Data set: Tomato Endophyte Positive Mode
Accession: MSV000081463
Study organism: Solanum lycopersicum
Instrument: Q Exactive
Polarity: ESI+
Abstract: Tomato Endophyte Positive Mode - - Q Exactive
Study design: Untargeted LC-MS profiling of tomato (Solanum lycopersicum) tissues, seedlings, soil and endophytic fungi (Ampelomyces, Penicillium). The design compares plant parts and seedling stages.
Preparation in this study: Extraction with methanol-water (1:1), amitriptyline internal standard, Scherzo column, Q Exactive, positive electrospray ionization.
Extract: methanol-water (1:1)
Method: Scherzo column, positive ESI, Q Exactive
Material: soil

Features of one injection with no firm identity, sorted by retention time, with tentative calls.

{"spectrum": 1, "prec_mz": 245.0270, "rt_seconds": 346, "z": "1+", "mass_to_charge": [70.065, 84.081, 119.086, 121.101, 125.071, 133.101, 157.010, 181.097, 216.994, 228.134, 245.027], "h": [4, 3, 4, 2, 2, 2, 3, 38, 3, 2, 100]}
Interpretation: Unknown.

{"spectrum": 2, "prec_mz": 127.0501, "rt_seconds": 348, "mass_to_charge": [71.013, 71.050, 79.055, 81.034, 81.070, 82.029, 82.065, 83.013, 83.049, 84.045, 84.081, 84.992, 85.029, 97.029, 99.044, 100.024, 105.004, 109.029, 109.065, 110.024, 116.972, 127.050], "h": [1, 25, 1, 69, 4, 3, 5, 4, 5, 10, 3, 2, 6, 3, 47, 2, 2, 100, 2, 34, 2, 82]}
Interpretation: The ion is C5H7N2O2+.

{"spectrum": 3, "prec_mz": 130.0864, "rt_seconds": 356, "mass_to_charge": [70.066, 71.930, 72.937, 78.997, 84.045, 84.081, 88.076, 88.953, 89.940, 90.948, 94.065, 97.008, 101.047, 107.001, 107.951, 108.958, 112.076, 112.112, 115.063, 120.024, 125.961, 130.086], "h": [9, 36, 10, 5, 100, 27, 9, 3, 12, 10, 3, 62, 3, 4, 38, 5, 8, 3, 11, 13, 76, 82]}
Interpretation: Ion C6H12NO2+, likely [M+H]+ of C6H11NO2; structure open. Some main peaks are unassigned, so the spectrum may be mixed.

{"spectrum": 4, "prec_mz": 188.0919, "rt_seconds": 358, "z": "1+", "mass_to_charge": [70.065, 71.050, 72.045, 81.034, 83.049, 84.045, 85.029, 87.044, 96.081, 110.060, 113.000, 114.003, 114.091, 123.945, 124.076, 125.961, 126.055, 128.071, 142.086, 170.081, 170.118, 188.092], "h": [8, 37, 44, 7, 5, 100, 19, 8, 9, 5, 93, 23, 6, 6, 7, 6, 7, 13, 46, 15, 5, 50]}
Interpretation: Ion C8H14NO4+, likely [M+H]+ of C8H13NO4; structure open. This scan alone may not settle the call. Confidence 0.70.
Fragment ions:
- 70.065 = C4H8N+
- 71.050 = C4H7O+
- 72.045 = C3H6NO+
- 81.034 = C5H5O+
- 83.049 = C5H7O+
- 84.045 = C4H6NO+
- 85.029 = C4H5O2+
- 87.044 = C4H7O2+
- 96.081 = C6H10N+
- 110.060 = C6H8NO+
- 114.091 = C6H12NO+
- 124.076 = C7H10NO+
- 126.055 = C6H8NO2+
- 128.071 = C6H10NO2+
- 142.086 = C7H12NO2+
- 170.081 = C8H12NO3+
- 188.092 = precursor

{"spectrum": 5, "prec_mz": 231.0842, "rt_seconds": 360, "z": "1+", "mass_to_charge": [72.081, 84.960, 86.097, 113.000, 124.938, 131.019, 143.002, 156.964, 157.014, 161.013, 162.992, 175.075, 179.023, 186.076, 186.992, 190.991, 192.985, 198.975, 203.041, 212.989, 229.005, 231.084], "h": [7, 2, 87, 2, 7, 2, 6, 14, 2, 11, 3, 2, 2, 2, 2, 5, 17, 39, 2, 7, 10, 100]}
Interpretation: Low-mass fragments fit 72.081 C4H10N+.

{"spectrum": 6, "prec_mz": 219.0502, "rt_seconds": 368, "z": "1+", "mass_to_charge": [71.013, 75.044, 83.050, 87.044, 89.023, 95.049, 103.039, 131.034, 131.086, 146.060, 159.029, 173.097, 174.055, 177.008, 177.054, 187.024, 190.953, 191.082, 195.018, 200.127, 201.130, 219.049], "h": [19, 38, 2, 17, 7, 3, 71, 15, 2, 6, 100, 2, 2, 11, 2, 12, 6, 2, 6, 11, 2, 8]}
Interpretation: Ion C8H11O7+, likely [M+H]+ of C8H10O7; structure open. Confidence 0.74.
Fragment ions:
- 71.013 = C3H3O2+
- 75.044 = C3H7O2+
- 87.044 = C4H7O2+
- 89.023 = C3H5O3+
- 103.039 = C4H7O3+
- 131.034 = C5H7O4+
- 159.029 = C6H7O5+
- 187.024 = C7H7O6+
- 219.049 = precursor

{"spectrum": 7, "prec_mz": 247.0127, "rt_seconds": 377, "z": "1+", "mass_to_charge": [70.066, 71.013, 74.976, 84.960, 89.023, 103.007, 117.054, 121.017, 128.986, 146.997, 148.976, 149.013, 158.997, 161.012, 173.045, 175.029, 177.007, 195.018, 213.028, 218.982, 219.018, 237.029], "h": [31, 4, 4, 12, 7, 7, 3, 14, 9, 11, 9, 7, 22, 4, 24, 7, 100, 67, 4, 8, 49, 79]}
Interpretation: Reads as calcium adduct ion (CaC7H11O7+). Confidence 0.94.

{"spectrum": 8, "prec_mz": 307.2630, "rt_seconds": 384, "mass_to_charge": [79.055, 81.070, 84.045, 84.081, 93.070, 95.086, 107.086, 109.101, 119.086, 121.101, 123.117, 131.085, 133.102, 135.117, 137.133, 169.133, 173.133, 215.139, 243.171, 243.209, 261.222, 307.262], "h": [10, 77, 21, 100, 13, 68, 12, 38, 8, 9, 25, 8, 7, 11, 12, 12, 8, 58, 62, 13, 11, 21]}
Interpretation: Neutral losses: C2H6O to 261.222. Low-mass fragments fit 137.133 C10H17+, 135.117 C10H15+, 133.102 C10H13+, 123.117 C9H15+, 121.101 C9H13+, 119.086 C9H11+, 109.101 C8H13+, 107.086 C8H11+, 95.086 C7H11+, 93.070 C7H9+, 84.081 C5H10N+, 84.045 C4H6NO+, 81.070 C6H9+, 79.055 C6H7+. Often a marker: 84.081 (lysine or pipecolate immonium), 84.045 (glutamate or glutamine fragment); isomers are possible.

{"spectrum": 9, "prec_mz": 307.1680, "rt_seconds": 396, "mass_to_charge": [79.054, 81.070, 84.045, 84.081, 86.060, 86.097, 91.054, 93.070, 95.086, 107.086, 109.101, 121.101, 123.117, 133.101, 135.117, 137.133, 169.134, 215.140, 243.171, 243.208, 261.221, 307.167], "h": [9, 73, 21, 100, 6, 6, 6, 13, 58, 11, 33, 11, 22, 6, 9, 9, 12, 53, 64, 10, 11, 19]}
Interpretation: Low-mass fragments fit 169.134 C9H17N2O+, 137.133 C10H17+, 135.117 C10H15+, 133.101 C10H13+, 123.117 C9H15+, 121.101 C9H13+, 109.101 C8H13+, 107.086 C8H11+, 95.086 C7H11+, 93.070 C7H9+, 91.054 C7H7+, 86.097 C5H12N+, 86.060 C4H8NO+, 84.081 C5H10N+, 84.045 C4H6NO+, 81.070 C6H9+, 79.054 C6H7+. Often a marker: 84.081 (lysine or pipecolate immonium), 84.045 (glutamate or glutamine fragment); isomers are possible. Candidate ion formulas, none certain: C13H27N2O4S+ 0.19.

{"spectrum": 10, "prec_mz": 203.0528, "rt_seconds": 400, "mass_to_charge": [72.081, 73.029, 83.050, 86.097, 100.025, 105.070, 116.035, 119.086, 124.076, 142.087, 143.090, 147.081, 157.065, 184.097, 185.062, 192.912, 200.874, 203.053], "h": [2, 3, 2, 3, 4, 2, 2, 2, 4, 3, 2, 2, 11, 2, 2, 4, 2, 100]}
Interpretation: Low-mass fragments fit 105.070 C8H9+, 73.029 C3H5O2+.

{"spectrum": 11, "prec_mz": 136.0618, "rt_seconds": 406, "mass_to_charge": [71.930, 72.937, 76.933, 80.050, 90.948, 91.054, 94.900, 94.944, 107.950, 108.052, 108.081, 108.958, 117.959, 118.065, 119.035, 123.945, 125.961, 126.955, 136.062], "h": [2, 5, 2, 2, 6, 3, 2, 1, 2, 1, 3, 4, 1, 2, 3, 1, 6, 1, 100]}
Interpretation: Tentative composition C5H6N5+.

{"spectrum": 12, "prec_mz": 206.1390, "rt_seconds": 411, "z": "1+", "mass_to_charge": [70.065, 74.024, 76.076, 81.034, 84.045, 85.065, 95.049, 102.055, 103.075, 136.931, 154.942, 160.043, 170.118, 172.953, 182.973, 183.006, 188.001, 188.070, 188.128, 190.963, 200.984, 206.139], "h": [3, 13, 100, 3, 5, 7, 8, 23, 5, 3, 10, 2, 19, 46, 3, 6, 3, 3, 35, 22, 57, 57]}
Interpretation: Tentatively Dexpanthenol, CC(C)(CO)C(O)C(=O)NCCCO (C9H19NO4, [M+H]+). Class: Fatty Acyls. Confidence 0.58.
Structure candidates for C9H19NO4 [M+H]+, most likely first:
- 0.58 Dexpanthenol, CC(C)(CO)C(O)C(=O)NCCCO
- 0.42 not listed
Fragment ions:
- 74.024 = C2H4NO2+
- 76.076 = C3H10NO+
- 84.045 = C4H6NO+
- 85.065 = C5H9O+
- 95.049 = C6H7O+
- 102.055 = C4H8NO2+
- 103.075 = C5H11O2+
- 170.118 = C9H16NO2+
- 188.128 = C9H18NO3+
- 206.139 = precursor

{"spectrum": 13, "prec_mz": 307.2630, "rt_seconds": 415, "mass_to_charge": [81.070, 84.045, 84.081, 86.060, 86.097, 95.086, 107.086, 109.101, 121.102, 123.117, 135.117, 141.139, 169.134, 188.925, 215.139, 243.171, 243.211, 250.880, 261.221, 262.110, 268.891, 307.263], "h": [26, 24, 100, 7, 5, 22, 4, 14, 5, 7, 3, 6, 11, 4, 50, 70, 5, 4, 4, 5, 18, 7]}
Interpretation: Low-mass fragments fit 123.117 C9H15+, 109.101 C8H13+, 95.086 C7H11+, 86.097 C5H12N+, 86.060 C4H8NO+, 84.081 C5H10N+, 84.045 C4H6NO+, 81.070 C6H9+. Often a marker: 84.081 (lysine or pipecolate immonium), 84.045 (glutamate or glutamine fragment); isomers are possible.

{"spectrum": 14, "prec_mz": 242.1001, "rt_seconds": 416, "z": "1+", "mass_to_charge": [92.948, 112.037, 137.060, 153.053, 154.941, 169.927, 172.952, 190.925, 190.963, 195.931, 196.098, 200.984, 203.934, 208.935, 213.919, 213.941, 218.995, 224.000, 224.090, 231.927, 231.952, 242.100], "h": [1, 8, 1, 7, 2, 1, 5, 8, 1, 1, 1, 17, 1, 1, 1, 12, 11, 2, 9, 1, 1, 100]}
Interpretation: The ion is C9H17NNaO5+.

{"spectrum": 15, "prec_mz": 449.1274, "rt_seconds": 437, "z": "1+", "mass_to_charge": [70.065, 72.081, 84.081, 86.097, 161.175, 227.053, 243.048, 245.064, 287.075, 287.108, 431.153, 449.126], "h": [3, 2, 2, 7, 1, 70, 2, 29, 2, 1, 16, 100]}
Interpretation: Low-mass fragments fit 86.097 C5H12N+. Candidate ion formulas, none certain: C23H21N4O4S+ 0.16.

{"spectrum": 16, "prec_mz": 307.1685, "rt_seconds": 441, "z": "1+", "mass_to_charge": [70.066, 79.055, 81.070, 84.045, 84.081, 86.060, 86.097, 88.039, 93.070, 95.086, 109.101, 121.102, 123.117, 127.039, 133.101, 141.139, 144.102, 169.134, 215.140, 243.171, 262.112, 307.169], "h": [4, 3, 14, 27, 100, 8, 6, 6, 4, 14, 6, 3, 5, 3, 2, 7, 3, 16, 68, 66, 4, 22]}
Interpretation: Candidate ion formulas, none certain: C13H27N2O4S+ 0.54. The first would be C13H26N2O4S as [M+H]+. If C13H27N2O4S+: fragments: 243.171 C12H23N2O3+, 215.140 C10H19N2O3+, 169.134 C9H17N2O+, 141.139 C8H17N2+, 123.117 C9H15+, 109.101 C8H13+, 95.086 C7H11+, 88.039 C3H6NO2+, 86.097 C5H12N+, 86.060 C4H8NO+, 84.081 C5H10N+, 84.045 C4H6NO+, 81.070 C6H9+.

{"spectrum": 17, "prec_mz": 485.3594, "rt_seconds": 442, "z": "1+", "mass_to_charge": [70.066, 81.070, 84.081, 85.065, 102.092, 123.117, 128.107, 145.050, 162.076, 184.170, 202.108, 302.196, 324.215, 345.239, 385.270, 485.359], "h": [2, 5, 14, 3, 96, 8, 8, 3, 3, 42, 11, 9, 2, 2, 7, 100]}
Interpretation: Tentatively CC1(C)CC(OC(=O)CCC(=O)OC2CC(C)(C)N(CCO)C(C)(C)C2)CC(C)(C)N1CCO or a related isomer (C26H48N2O6, [M+H]+). Confidence 0.52.
Structure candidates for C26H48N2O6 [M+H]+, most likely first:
- 0.40 CC1(C)CC(OC(=O)CCC(=O)OC2CC(C)(C)N(CCO)C(C)(C)C2)CC(C)(C)N1CCO
- 0.03 CCON1C(C)(C)CC(OC(=O)CCC(=O)OC2CC(C)(C)N(OCC)C(C)(C)C2)CC1(C)C
- 0.03 CC1(C)CC(O)CC(C)(C)N1CCOC(=O)CCC(=O)OC1CC(C)(C)N(CCO)C(C)(C)C1 (in silico)
- 0.03 CC(O)N1C(C)(C)CC(OC(=O)CCC(=O)OC2CC(C)(C)N(C(C)O)C(C)(C)C2)CC1(C)C
- 0.51 not listed
Fragment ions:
- 81.070 = C6H9+
- 84.081 = C5H10N+
- 102.092 = C5H12NO+
- 123.117 = C9H15+
- 128.107 = C7H14NO+
- 184.170 = C11H22NO+
- 202.108 = C9H16NO4+
- 302.196 = C15H28NO5+
- 385.270 = C20H37N2O5+
- 485.359 = precursor

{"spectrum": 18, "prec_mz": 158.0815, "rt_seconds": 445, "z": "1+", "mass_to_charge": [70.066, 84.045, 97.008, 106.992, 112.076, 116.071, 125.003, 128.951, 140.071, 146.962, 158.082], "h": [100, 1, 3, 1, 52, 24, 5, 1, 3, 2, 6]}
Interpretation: Likely N-acetylproline, CC(=O)N1CCCC1C(=O)O (C7H11NO3, [M+H]+). Class: Carboxylic acids and derivatives. Confidence 0.78.
Structure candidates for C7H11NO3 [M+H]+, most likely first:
- 0.78 N-acetylproline, CC(=O)N1CCCC1C(=O)O
- 0.03 2-acetamidopent-4-enoic acid, C=CCC(NC(C)=O)C(=O)O
- 0.19 not listed
Fragment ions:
- 70.066 = C4H8N+ pyrrolinium (proline/pyrrolidine immonium)
- 112.076 = C6H10NO+
- 116.071 = C5H10NO2+
- 158.082 = precursor

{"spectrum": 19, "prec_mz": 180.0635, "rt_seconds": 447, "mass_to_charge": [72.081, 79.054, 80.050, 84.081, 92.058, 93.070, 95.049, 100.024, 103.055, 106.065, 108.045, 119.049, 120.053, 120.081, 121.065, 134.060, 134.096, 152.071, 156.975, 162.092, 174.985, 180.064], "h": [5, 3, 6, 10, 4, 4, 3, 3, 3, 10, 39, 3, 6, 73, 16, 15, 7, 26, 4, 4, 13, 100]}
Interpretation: The ion is C7H11NNaO3+. This ion alone may not settle the call.

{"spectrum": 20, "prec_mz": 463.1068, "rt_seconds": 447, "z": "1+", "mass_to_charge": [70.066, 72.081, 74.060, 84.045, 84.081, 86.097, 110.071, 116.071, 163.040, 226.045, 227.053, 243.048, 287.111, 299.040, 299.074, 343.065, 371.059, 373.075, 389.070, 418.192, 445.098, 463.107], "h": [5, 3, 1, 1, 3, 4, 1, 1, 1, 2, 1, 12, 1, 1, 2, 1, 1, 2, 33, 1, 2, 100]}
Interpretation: Ion C23H22Cl2N4NaO+, likely [M+Na]+ of C23H22Cl2N4O; structure open. Confidence 0.72.
Fragment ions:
- 70.066 = C4H8N+
- 72.081 = C4H10N+
- 84.081 = C5H10N+
- 86.097 = C5H12N+
- 389.070 = C22H18Cl2NNa+•
- 445.098 = C23H20Cl2N4Na+
- 463.107 = precursor

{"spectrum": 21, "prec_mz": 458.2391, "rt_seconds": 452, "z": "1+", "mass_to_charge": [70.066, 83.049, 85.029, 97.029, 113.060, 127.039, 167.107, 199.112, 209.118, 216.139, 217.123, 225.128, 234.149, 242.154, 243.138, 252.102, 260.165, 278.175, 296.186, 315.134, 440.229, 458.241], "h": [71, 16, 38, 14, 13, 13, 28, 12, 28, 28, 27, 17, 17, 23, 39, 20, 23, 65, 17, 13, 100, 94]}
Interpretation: Ion C22H36NO9+, likely [M+H]+ of C22H35NO9; structure open. Confidence 0.81.
Fragment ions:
- 70.066 = C4H8N+
- 83.049 = C5H7O+
- 85.029 = C4H5O2+
- 97.029 = C5H5O2+
- 113.060 = C6H9O2+
- 127.039 = C6H7O3+
- 167.107 = C10H15O2+
- 199.112 = C14H15O+
- 209.118 = C12H17O3+
- 216.139 = C14H18NO+
- 217.123 = C14H17O2+
- 225.128 = C16H17O+
- 234.149 = C14H20NO2+
- 242.154 = C16H20NO+
- 243.138 = C16H19O2+
- 260.165 = C16H22NO2+
- 278.175 = C16H24NO3+
- 296.186 = C16H26NO4+
- 440.229 = C22H34NO8+
- 458.241 = precursor

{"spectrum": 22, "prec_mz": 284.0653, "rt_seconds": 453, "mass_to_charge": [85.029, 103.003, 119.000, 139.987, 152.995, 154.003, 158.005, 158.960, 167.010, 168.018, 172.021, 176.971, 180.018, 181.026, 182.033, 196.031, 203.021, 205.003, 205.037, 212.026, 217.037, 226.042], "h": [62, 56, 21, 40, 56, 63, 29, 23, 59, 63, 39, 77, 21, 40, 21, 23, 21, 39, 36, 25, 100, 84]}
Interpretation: Low-mass fragments fit 103.003 C3H3O4+, 85.029 C4H5O2+.
